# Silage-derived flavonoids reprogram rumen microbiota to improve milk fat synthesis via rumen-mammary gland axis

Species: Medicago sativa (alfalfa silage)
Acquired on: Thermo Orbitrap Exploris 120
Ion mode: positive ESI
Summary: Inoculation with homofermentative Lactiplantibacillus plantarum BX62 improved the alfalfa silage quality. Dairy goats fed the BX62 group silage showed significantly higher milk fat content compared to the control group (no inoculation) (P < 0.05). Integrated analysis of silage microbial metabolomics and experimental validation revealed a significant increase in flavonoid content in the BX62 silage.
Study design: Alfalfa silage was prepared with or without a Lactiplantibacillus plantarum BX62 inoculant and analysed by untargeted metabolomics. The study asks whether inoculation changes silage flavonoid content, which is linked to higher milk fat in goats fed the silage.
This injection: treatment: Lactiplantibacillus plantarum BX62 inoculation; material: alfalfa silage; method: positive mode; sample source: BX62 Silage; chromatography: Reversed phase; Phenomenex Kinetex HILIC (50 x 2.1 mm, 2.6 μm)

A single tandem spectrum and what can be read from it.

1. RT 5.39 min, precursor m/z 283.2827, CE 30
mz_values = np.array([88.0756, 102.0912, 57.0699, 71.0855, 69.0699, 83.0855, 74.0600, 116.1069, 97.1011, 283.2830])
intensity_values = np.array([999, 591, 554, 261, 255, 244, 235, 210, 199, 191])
Low-mass fragments fit 83.0855 C6H11+, 74.0600 C3H8NO+, 71.0855 C5H11+, 69.0699 C5H9+, 57.0699 C4H9+.
